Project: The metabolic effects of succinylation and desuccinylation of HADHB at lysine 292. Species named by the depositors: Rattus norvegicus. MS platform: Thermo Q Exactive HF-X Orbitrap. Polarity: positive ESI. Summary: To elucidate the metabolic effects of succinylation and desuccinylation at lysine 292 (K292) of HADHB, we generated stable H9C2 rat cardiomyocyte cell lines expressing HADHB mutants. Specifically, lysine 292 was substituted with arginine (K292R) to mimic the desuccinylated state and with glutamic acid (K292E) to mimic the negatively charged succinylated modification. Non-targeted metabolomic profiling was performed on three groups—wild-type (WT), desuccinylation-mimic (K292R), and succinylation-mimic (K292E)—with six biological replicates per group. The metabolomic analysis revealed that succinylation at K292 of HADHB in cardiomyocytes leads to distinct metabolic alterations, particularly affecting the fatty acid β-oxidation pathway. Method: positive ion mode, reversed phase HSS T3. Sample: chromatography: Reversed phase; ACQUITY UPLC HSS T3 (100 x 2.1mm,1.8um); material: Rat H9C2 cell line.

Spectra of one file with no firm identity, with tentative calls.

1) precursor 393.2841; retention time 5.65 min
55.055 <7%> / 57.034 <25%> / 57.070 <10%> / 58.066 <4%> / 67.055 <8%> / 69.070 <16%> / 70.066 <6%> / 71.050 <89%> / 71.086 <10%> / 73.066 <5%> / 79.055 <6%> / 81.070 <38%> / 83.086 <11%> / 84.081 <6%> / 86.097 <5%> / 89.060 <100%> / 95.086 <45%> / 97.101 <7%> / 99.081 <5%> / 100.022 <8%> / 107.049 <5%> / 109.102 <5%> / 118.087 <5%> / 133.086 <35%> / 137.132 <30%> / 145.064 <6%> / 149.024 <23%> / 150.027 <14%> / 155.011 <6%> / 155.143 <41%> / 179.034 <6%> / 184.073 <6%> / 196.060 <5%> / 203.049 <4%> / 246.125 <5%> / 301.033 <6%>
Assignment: Ion formula probably C20H41O7+. Confidence 0.63.
Assigned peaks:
55.055 C4H7+
57.034 C3H5O+
57.070 C4H9+
67.055 C5H7+
69.070 C5H9+
71.050 C4H7O+
71.086 C5H11+
73.066 C4H9O+
79.055 C6H7+
81.070 C6H9+
83.086 C6H11+
89.060 C4H9O2+
95.086 C7H11+
97.101 C7H13+
99.081 C6H11O+
107.049 C7H7O+
109.102 C8H13+
133.086 C6H13O3+
155.143 C10H19O+

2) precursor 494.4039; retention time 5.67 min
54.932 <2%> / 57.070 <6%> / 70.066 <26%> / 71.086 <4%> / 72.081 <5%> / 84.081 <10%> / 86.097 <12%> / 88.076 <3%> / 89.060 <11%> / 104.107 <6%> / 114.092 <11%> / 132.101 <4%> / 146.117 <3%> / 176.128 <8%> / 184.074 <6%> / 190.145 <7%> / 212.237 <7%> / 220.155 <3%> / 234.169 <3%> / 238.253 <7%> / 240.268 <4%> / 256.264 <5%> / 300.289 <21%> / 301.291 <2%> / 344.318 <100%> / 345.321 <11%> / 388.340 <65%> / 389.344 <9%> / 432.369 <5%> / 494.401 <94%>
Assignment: Low-mass fragments fit 114.092 C6H12NO+, 104.107 C5H14NO+, 89.060 C4H9O2+, 86.097 C5H12N+, 84.081 C5H10N+, 70.066 C4H8N+, 57.070 C4H9+. No confident formula. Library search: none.

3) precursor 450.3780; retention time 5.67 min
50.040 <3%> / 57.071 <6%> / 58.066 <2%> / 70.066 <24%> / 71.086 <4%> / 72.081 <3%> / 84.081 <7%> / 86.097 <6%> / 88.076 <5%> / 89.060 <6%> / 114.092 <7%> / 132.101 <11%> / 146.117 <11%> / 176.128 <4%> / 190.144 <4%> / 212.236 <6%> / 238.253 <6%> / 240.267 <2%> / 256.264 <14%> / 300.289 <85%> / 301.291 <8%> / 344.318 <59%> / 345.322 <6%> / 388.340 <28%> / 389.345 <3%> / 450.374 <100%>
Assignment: Low-mass fragments fit 114.092 C6H12NO+, 89.060 C4H9O2+, 88.076 C4H10NO+, 86.097 C5H12N+, 84.081 C5H10N+, 70.066 C4H8N+, 57.071 C4H9+. No confident formula. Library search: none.

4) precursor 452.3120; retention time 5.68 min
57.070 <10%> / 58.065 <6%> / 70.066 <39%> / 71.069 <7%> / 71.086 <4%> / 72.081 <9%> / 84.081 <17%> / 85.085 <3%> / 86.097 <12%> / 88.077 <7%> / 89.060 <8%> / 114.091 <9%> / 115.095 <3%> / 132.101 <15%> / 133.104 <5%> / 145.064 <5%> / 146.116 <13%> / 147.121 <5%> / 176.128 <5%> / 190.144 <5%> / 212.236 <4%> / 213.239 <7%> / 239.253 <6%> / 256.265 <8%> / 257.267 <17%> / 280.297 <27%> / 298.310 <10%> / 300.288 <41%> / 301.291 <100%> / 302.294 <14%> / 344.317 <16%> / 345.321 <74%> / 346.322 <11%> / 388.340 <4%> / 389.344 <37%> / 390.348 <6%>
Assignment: Ion formula probably C22H47NO6P+. A better scan would help confirm this.

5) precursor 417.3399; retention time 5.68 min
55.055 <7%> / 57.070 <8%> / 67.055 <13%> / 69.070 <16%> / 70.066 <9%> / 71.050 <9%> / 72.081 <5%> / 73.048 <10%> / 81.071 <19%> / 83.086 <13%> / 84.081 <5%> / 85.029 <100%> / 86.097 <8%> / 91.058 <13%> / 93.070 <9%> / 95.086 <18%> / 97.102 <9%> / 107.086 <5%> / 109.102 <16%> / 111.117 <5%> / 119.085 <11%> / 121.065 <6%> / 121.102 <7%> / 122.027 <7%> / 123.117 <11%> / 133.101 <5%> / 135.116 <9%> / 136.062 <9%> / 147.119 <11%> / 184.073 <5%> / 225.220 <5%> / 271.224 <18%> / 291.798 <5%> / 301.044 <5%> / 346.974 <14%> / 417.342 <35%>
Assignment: Low-mass fragments fit 136.062 C5H6N5+, 123.117 C9H15+, 121.102 C9H13+, 121.065 C8H9O+, 111.117 C8H15+, 109.102 C8H13+, 107.086 C8H11+, 97.102 C7H13+, 95.086 C7H11+, 93.070 C7H9+, 86.097 C5H12N+, 85.029 C4H5O2+, 84.081 C5H10N+, 83.086 C6H11+, 81.071 C6H9+, 71.050 C4H7O+, 70.066 C4H8N+, 69.070 C5H9+, 67.055 C5H7+, 57.070 C4H9+. Tentative formulas, best first: C24H49O3S+ (65% of fragment height). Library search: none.

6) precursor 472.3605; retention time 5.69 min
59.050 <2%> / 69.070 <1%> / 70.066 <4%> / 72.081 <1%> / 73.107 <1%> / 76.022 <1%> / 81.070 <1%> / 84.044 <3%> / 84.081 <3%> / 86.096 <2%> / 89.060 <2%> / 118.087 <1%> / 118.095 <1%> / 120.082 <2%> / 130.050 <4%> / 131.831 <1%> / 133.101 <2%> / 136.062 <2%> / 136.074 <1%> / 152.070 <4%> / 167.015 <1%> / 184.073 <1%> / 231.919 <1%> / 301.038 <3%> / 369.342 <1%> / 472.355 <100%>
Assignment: Low-mass fragments fit 136.062 C5H6N5+, 130.050 C5H8NO3+, 120.082 C8H10N+, 118.087 C5H12NO2+, 89.060 C4H9O2+, 84.081 C5H10N+, 84.044 C4H6NO+, 81.070 C6H9+, 72.081 C4H10N+, 70.066 C4H8N+, 69.070 C5H9+, 59.050 C3H7O+. No confident formula. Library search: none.

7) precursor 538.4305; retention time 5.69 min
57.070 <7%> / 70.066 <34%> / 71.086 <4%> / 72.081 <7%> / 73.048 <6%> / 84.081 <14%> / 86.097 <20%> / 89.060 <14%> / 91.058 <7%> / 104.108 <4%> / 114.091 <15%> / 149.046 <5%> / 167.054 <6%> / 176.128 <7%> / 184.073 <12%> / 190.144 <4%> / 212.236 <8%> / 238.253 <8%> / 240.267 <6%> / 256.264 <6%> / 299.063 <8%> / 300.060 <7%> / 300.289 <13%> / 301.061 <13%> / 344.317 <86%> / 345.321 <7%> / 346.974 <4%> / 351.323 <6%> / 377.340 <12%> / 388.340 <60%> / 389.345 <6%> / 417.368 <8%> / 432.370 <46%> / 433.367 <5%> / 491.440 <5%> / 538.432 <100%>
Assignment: Ion formula probably C28H60NO8+. The call may need more than this one scan. Confidence 0.75.
Assigned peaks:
57.070 C4H9+
71.086 C5H11+
149.046 C5H9O5+
176.128 C8H18NO3+
184.073 C9H12O4+•
190.144 C9H20NO3+
238.253 C16H32N+
256.264 C16H34NO+
344.317 C20H42NO3+
432.370 C24H50NO5+
538.432 C28H60NO8+ (precursor)

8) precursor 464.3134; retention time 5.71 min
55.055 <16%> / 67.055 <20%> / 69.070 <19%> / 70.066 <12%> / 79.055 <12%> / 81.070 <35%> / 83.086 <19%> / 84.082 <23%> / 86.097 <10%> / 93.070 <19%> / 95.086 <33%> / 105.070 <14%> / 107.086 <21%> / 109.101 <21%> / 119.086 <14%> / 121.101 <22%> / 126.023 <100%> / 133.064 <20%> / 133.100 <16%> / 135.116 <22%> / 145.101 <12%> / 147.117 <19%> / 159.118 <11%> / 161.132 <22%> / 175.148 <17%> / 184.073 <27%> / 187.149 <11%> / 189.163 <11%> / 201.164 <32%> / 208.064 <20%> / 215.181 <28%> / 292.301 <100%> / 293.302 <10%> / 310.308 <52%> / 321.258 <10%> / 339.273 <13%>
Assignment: Tentatively the lipid LPE O-18:2 (C23H46NO6P, [M+H]+). Confidence 0.54.
Assigned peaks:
55.055 C4H7+
67.055 C5H7+
69.070 C5H9+
70.066 C4H8N+
79.055 C6H7+
81.070 C6H9+
83.086 C6H11+
84.082 C5H10N+
86.097 C5H12N+
93.070 C7H9+
95.086 C7H11+
105.070 C8H9+
107.086 C8H11+
109.101 C8H13+
119.086 C9H11+
133.064 C9H9O+
145.101 C11H13+
147.117 C11H15+
159.118 C12H15+
175.148 C13H19+
187.149 C14H19+
201.164 C15H21+
215.181 C16H23+
292.301 C20H38N+
